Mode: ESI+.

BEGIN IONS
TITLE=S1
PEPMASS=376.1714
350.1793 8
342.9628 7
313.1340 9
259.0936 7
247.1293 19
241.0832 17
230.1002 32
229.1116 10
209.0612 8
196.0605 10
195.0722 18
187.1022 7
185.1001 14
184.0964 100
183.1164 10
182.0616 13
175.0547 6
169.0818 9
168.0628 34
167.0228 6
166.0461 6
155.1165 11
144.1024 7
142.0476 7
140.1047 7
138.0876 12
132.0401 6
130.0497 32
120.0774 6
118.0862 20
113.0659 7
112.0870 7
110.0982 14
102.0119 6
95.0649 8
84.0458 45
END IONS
C15H26N3O8+; most likely C15H25N3O8 as [M+H]+. No structure assigned. Likely class: Carboxylic acids and derivatives. Eluted at 0.6 min.
Fragment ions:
112.0870 C5H10N3+
118.0862 C5H12NO2+
130.0497 C5H8NO3+
132.0401 C3H6N3O3+
138.0876 C3H12N3O3+
144.1024 C7H14NO2+
155.1165 C8H15N2O+
166.0461 C3H8N3O5+
169.0818 C4H13N2O5+
183.1164 C14H15+
184.0964 C9H14NO3+
196.0605 C9H10NO4+
241.0832 C13H11N3O2+•
247.1293 C10H19N2O5+
Candidates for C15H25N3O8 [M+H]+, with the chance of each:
Glu-Glu-Val, CC(C)C(NC(=O)C(CCC(=O)O)NC(=O)C(N)CCC(=O)O)C(=O)O (0.07)
CC(C)C(NC(CCC(=O)NC(CCC(N)=O)C(=O)O)C(=O)O)C(=O)O (in silico) (0.06)
CC(C)C(NC(=O)CCC(NC(=O)CCC(N)C(=O)O)C(=O)O)C(=O)O (in silico) (0.06)
none of these (0.81)

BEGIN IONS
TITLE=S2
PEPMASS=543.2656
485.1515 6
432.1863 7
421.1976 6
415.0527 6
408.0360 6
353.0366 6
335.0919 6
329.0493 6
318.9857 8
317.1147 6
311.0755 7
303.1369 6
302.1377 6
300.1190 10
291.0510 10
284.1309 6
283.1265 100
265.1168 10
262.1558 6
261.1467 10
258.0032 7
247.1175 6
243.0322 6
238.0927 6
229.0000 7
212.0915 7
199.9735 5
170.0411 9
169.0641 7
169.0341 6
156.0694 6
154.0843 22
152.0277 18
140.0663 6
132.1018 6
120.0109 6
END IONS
Ion formula C22H40N4NaO10+; adduct and structure open. A better scan would help confirm this. Eluted at 1.0 min.
Fragment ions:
132.1018 C6H14NO2+
169.0341 C4H9O7+
169.0641 C12H9O+
212.0915 C10H14NO4+
238.0927 C8H16NO7+
243.0322 C5H8N4NaO6+
265.1168 C13H17N2O4+
283.1265 C11H20N2NaO5+
300.1190 C12H18N3O6+
421.1976 C21H29N2O7+
432.1863 C19H30NO10+

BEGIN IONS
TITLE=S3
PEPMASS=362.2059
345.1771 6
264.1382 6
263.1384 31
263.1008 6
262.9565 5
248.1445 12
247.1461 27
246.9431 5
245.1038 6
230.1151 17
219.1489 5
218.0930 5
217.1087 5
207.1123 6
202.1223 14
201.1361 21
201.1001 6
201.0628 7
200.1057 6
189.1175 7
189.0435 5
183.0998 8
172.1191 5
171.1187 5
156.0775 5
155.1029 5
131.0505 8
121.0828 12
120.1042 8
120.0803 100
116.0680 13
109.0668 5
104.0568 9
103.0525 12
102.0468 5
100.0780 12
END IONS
C19H28N3O4+; most likely C19H27N3O4 as [M+H]+. No structure assigned. A better scan would help confirm this. Eluted at 3.0 min.
Fragment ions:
120.0803 C8H10N+
200.1057 C13H14NO+
202.1223 C13H16NO+
207.1123 C11H15N2O2+
219.1489 C13H19N2O+
263.1008 C13H15N2O4+ loss of C6H13N
263.1384 C14H19N2O3+ loss of C5H9NO
264.1382 C18H18NO+ loss of CH10N2O3
Candidates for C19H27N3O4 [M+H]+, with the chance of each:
Val-Phe-Pro, CC(C)C(N)C(=O)NC(Cc1ccccc1)C(=O)N1CCCC1C(=O)O (0.28)
Phe-Val-Pro, CC(C)C(NC(=O)C(N)Cc1ccccc1)C(=O)N1CCCC1C(=O)O (0.19)
CCCC(N)C(=O)NC(Cc1ccccc1)C(=O)N1CCCC1C(=O)O (in silico) (0.04)
none of these (0.49)

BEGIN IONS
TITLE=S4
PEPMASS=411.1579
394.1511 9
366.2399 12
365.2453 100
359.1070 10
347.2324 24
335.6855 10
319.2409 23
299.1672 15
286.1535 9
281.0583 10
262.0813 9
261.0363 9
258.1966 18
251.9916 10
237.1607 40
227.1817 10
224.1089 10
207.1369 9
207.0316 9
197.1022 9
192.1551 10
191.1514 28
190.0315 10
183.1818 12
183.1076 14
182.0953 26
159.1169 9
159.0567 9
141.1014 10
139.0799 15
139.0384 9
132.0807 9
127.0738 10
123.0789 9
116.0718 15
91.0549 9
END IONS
Small ions: 159.1169 C12H15+, 132.0807 C9H10N+. Eluted at 3.7 min.

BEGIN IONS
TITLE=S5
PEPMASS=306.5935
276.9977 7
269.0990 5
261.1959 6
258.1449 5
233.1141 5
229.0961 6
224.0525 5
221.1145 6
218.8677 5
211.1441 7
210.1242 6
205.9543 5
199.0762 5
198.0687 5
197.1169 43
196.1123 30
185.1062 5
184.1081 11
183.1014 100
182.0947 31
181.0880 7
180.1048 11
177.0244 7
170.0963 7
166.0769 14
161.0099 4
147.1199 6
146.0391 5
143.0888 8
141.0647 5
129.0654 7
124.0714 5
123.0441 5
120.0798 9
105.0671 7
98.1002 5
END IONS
Unknown. Eluted at 3.9 min.

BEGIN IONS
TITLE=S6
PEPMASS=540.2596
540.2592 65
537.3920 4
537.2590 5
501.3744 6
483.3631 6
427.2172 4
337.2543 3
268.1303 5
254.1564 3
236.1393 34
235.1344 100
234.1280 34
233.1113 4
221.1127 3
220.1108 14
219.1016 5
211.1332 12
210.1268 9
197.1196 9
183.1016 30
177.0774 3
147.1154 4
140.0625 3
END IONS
Ranked ion formulas (unconfirmed): C30H38NO8+ 0.55. If C30H38NO8+: main product ions: 234.1280 C17H16N+, 220.1108 C16H14N+, 219.1016 C13H15O3+, 211.1332 C12H19O3+, 210.1268 C15H16N+, 183.1016 C10H15O3+. Eluted at 4.4 min.

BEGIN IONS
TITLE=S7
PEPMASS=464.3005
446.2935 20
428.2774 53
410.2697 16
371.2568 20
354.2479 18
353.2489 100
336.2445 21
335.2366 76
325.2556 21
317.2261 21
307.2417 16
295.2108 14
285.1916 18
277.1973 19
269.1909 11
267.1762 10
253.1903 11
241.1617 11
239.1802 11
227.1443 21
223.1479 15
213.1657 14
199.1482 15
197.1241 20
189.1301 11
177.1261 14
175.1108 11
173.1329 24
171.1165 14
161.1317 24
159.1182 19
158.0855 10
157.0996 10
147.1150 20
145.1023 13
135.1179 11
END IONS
C26H42NO6+; most likely C26H41NO6 as [M+H]+. No structure assigned. Eluted at 4.6 min.

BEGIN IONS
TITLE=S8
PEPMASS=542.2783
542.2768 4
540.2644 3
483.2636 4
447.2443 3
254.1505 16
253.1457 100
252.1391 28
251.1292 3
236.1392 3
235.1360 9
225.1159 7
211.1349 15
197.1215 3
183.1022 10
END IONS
Ranked ion formulas (unconfirmed): C27H46NO6P2+ 0.10. Eluted at 4.8 min.

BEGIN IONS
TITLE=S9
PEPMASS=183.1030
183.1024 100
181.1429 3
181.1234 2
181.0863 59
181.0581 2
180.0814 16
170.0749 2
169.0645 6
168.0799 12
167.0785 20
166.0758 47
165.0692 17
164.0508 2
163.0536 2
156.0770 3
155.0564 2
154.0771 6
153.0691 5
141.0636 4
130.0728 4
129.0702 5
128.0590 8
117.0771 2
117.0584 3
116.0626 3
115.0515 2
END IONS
Neutral losses: NH3 to 166.0758. Small ions: 129.0702 C10H9+. Eluted at 4.8 min.

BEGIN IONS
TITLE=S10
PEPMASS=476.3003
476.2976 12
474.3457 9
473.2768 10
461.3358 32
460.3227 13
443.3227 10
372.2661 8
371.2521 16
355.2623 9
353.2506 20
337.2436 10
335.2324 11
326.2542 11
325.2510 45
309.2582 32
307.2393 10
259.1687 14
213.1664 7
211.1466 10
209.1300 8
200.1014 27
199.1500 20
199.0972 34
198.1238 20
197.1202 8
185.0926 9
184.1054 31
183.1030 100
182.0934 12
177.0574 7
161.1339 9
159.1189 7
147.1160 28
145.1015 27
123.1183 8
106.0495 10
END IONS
Tentative composition C27H42NO6+. Eluted at 4.9 min.
Fragment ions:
145.1015 C11H13+
147.1160 C11H15+
182.0934 C10H14O3+•
183.1030 C13H13N+•
211.1466 C16H19+
259.1687 C17H23O2+
309.2582 C23H33+
325.2510 C23H33O+
355.2623 C24H35O2+
476.2976 C27H42NO6+ precursor

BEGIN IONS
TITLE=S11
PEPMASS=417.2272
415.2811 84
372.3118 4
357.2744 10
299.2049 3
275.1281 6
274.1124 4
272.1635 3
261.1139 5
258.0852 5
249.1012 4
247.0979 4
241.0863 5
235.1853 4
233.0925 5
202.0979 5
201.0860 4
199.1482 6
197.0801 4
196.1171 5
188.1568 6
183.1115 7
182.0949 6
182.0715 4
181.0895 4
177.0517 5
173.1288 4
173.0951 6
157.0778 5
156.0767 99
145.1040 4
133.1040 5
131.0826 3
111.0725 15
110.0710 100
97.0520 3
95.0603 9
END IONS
Small ions: 110.0710 C5H8N3+, 95.0603 C5H7N2+. Possible markers: 110.0710 (histidine immonium). Eluted at 6.0 min.

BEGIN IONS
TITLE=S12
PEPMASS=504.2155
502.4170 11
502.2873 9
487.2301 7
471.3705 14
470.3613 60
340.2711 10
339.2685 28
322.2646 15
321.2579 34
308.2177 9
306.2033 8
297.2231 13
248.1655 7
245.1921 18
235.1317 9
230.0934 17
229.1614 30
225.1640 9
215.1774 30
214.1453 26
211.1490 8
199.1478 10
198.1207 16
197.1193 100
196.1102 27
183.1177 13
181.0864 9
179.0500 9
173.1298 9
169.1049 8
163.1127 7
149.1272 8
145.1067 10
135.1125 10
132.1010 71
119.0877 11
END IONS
Small ions: 149.1272 C6H17N2O2+, 135.1125 C5H15N2O2+. Eluted at 6.2 min.

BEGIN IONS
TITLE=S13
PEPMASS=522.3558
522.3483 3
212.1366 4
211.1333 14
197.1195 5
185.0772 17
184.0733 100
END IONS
Ion formula C26H53NO7P+; adduct and structure open. Likely class: Glycerophospholipids. A better scan would help confirm this. Eluted at 6.6 min.
Fragment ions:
184.0733 C5H15NO4P+
211.1333 C12H19O3+
522.3483 C26H53NO7P+ precursor

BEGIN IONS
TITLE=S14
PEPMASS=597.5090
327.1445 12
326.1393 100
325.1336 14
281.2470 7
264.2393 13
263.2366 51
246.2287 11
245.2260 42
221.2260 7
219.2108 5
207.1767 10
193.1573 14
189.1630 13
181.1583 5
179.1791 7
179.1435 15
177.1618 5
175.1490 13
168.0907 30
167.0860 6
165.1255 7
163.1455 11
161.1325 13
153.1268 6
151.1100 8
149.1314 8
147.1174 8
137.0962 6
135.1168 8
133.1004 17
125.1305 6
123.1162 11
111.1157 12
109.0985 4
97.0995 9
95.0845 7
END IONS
Tentative composition C36H69O6+. This ion alone may not settle the call. Some main peaks are unassigned, so the spectrum may be mixed. Eluted at 6.7 min.

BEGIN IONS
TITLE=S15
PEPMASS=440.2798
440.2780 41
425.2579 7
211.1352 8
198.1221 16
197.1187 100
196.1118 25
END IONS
Tentative composition C27H38NO4+. A better scan would help confirm this. Eluted at 7.5 min.
Fragment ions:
196.1118 C14H14N+
197.1187 C14H15N+•
440.2780 C27H38NO4+ precursor

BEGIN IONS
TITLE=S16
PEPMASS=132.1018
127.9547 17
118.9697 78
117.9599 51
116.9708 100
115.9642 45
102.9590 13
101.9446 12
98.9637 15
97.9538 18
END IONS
Ion formula C6H14NO2+; adduct and structure open. Some main peaks are unassigned, so the spectrum may be mixed. Eluted at 9.0 min.

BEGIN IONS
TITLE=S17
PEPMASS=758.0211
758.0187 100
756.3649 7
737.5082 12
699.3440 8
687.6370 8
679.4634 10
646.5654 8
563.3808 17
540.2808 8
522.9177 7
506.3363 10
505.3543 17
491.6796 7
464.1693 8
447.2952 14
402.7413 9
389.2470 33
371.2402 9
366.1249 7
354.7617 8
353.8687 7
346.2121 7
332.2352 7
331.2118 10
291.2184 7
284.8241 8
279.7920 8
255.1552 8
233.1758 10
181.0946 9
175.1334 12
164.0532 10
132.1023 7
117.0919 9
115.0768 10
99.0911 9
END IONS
Small ions: 132.1023 C6H14NO2+, 99.0911 C5H11N2+. Eluted at 9.0 min.

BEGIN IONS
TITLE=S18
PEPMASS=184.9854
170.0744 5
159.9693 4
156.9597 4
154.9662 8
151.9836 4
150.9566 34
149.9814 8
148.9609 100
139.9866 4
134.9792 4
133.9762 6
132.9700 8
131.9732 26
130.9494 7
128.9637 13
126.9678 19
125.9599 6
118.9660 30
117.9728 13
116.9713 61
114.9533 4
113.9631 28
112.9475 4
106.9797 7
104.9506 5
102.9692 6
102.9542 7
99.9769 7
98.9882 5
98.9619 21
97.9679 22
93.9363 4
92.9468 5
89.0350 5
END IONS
Likely inorganic or metal-containing ion. Eluted at 12.2 min.

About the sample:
Sample origin: Mus musculus
Mass spectrometer: impact
Method: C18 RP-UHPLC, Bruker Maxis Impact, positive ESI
Extract: methanol-water (1:1)
Health: healthy
Material: caecum tissue
Study: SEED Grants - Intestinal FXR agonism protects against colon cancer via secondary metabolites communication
Tags: SEED Grants, Mouse, GNPS, Metabolomics
